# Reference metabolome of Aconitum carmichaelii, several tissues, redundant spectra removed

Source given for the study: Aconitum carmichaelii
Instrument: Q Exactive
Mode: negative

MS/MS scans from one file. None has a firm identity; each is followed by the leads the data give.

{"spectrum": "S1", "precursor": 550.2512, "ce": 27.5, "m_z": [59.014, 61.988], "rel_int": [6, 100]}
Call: By mass alone: 59.014 C2H3O2-. Formula: undetermined. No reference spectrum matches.

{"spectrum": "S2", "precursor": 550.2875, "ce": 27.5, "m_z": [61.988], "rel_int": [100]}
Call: Tentative formulas, best first: C25H44NO12- (70% of fragment height). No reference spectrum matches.

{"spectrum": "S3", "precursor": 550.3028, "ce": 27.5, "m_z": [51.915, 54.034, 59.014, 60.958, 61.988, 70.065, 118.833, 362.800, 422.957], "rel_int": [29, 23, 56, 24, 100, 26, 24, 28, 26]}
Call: By mass alone: 59.014 C2H3O2-. Tentative formulas, best first: C29H44NO9- (33% of fragment height). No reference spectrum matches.

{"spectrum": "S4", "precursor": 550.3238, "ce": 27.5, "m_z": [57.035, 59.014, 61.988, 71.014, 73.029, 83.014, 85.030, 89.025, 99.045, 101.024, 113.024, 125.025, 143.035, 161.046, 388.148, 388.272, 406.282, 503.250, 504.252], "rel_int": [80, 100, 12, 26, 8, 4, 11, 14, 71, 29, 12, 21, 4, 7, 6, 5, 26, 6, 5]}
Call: Ion formula probably C26H48NO11-. Confidence 0.51.
Assigned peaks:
  57.035 C3H5O-
  59.014 C2H3O2-
  71.014 C3H3O2-
  73.029 C3H5O2-
  83.014 C4H3O2-
  85.030 C4H5O2-
  89.025 C3H5O3-
  99.045 C5H7O2-
  101.024 C4H5O3-
  113.024 C5H5O3-
  125.025 C6H5O3-
  143.035 C6H7O4-
  161.046 C6H9O5-
  388.272 C20H38NO6- loss of C6H10O5
  406.282 C20H40NO7- loss of C6H8O4

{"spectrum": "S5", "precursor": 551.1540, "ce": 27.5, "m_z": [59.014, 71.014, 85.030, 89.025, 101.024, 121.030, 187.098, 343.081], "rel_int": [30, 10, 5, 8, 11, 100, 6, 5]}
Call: By mass alone: 101.024 C4H5O3-, 89.025 C3H5O3-, 71.014 C3H3O2-, 59.014 C2H3O2-. Tentative formulas, best first: C22H32O14P- (94% of fragment height); C29H27O11- (89% of fragment height). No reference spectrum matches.

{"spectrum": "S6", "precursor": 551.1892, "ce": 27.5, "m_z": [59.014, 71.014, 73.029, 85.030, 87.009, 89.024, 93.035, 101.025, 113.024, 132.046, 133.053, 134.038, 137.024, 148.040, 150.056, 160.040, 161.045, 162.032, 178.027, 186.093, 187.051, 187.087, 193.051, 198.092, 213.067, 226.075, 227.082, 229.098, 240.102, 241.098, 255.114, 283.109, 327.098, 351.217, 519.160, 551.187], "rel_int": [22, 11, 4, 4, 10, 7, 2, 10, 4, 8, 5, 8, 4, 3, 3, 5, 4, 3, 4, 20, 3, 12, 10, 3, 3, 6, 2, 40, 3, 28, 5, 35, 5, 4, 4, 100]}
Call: By mass alone: 113.024 C5H5O3-, 101.025 C4H5O3-, 93.035 C6H5O-, 89.024 C3H5O3-, 87.009 C3H3O3-, 85.030 C4H5O2-, 73.029 C3H5O2-, 71.014 C3H3O2-, 59.014 C2H3O2-. Tentative formulas, best first: C25H31N2O12- (100% of fragment height). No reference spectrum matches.

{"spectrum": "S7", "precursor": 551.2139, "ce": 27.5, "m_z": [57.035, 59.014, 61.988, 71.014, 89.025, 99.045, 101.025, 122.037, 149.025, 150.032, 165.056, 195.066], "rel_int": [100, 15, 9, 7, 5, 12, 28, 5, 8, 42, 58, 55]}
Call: Ion formula probably C27H35O12-. Confidence 0.81.
Assigned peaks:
  57.035 C3H5O-
  59.014 C2H3O2-
  71.014 C3H3O2-
  89.025 C3H5O3-
  99.045 C5H7O2-
  101.025 C4H5O3-
  149.025 C8H5O3-
  150.032 C8H6O3-•
  165.056 C9H9O3-
  195.066 C10H11O4-

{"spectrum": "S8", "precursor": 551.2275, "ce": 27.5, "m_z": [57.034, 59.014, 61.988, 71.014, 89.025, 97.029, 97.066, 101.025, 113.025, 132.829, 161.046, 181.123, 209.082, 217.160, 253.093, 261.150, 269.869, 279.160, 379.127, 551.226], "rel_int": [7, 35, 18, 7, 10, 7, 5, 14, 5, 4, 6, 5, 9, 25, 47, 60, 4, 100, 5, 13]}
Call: Tentative formulas, best first: C31H35O9- (83% of fragment height). Under C31H35O9-: fragments: 279.160 C16H23O4-, 261.150 C16H21O3-, 253.093 C9H17O8-, 217.160 C15H21O-, 209.082 C11H13O4-, 181.123 C11H17O2-, 161.046 C6H9O5-, 113.025 C5H5O3-, 101.025 C4H5O3-, 97.066 C6H9O-, 97.029 C5H5O2-, 89.025 C3H5O3-, 71.014 C3H3O2-, 59.014 C2H3O2-, 57.034 C3H5O-. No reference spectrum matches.

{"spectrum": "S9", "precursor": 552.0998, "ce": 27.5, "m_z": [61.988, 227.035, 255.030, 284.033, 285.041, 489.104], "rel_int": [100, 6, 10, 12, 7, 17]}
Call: Tentative formulas, best first: C23H22NO15- (100% of fragment height). Under C23H22NO15-: peaks explained: 285.041 C15H9O6-, 227.035 C13H7O4-. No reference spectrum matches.

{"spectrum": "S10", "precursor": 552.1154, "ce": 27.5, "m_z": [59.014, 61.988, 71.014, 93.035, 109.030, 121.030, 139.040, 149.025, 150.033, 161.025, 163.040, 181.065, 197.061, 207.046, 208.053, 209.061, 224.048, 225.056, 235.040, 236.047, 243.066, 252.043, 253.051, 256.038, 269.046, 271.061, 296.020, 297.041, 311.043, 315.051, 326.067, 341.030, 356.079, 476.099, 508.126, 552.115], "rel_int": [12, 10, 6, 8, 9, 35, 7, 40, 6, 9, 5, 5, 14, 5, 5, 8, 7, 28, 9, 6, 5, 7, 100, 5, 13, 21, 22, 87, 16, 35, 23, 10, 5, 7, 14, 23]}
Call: Losses from the precursor: CO2 to 508.126. Tentative formulas, best first: C27H22NO12- (100% of fragment height). If right, neutral C27H23NO12, [M-H]-. Under C27H22NO12-: main product ions: 508.126 C26H22NO10-, 476.099 C25H18NO9-, 356.079 C18H14NO7-, 341.030 C17H9O8-, 326.067 C17H12NO6-, 315.051 C16H11O7-, 297.041 C16H9O6-, 271.061 C15H11O5-, 269.046 C15H9O5-, 253.051 C15H9O4-, 243.066 C14H11O4-, 225.056 C14H9O3-, 209.061 C14H9O2-, 197.061 C13H9O2-, 181.065 C13H9O-, 163.040 C9H7O3-, 161.025 C9H5O3-, 149.025 C8H5O3-, 139.040 C7H7O3-, 121.030 C7H5O2-, 109.030 C6H5O2-, 93.035 C6H5O-, 71.014 C3H3O2-, 59.014 C2H3O2-. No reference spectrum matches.

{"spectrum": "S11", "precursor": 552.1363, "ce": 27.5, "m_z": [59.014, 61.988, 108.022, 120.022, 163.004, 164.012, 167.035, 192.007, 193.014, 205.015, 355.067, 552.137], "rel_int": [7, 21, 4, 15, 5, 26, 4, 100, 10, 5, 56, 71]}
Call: Tentative formulas, best first: C24H26NO14- (100% of fragment height). Under C24H26NO14-: assigned ions: 355.067 C15H15O10-, 193.014 C9H5O5-, 167.035 C8H7O4-, 59.014 C2H3O2-. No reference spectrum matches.

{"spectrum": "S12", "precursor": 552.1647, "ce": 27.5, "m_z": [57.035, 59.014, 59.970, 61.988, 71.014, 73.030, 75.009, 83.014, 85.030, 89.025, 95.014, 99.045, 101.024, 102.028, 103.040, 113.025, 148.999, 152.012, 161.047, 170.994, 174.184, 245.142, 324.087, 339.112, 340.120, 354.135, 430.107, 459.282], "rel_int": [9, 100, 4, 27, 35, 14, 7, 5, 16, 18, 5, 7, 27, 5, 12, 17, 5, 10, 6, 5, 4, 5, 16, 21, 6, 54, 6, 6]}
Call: By mass alone: 113.025 C5H5O3-, 103.040 C4H7O3-, 101.024 C4H5O3-, 95.014 C5H3O2-, 89.025 C3H5O3-, 85.030 C4H5O2-, 75.009 C2H3O3-, 73.030 C3H5O2-, 71.014 C3H3O2-, 59.014 C2H3O2-, 57.035 C3H5O-. Tentative formulas, best first: C32H26NO8- (94% of fragment height). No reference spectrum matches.

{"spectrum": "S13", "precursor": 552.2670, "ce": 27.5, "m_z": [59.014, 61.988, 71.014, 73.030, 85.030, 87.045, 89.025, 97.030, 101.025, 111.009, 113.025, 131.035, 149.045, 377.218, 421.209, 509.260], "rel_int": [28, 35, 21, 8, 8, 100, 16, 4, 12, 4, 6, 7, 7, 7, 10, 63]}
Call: Tentative formulas, best first: C24H42NO13- (100% of fragment height). Under C24H42NO13-: fragments: 509.260 C23H41O12-, 421.209 C19H33O10-, 377.218 C18H33O8-, 149.045 C5H9O5-, 131.035 C5H7O4-, 113.025 C5H5O3-, 111.009 C5H3O3-, 101.025 C4H5O3-, 97.030 C5H5O2-, 89.025 C3H5O3-, 87.045 C4H7O2-, 85.030 C4H5O2-, 73.030 C3H5O2-, 71.014 C3H3O2-, 59.014 C2H3O2-. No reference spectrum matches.

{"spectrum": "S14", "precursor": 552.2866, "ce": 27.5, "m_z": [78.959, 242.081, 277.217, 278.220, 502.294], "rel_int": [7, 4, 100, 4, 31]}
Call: A weak lead: LPC 18:3, C26H48NO7P, [M+Cl]-. Confidence 0.60.
Assigned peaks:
  277.217 C18H29O2-

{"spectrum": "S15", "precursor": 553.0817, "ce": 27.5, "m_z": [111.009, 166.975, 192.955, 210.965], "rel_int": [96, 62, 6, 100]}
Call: Likely inorganic or metal-containing ion. Confidence 0.80.
